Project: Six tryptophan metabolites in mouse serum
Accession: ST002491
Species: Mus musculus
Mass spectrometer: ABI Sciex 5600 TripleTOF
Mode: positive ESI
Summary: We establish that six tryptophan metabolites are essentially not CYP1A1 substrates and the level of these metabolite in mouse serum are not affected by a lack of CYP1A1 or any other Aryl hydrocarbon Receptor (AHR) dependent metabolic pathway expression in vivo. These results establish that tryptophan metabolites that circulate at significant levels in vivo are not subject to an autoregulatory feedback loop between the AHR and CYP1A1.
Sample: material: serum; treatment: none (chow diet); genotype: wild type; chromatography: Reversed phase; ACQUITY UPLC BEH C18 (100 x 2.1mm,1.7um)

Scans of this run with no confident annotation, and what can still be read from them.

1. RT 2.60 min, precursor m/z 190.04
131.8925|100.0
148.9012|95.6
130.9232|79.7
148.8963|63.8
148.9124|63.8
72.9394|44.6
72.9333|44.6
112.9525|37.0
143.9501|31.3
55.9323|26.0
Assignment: Likely inorganic or metal-containing ion. This scan alone may not settle the call.

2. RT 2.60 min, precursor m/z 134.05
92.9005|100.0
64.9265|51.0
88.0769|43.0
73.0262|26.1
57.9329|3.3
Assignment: Likely inorganic or metal-containing ion. This scan alone may not settle the call.

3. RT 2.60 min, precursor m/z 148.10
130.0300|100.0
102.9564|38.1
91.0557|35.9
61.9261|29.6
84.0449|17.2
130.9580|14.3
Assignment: Likely inorganic or metal-containing ion. This scan alone may not settle the call.

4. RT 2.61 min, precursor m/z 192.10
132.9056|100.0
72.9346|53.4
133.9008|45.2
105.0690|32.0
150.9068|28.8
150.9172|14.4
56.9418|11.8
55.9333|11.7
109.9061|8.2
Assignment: Likely inorganic or metal-containing ion.

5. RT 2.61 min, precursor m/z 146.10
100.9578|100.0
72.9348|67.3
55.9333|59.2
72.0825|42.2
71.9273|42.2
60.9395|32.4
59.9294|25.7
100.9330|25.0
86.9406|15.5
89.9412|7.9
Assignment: Likely inorganic or metal-containing ion. This scan alone may not settle the call.

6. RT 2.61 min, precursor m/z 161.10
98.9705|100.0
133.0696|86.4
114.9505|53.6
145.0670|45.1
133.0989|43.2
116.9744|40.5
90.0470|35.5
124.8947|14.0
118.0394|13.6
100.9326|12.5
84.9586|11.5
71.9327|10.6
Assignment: Likely inorganic or metal-containing ion. This scan alone may not settle the call.

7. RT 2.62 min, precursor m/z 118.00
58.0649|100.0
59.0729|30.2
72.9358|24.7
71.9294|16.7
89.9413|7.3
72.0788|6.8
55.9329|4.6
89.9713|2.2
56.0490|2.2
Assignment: Likely inorganic or metal-containing ion.

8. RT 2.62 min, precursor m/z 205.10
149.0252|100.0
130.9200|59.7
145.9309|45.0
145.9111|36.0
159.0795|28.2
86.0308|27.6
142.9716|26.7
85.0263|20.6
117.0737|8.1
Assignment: Likely inorganic or metal-containing ion. This scan alone may not settle the call.
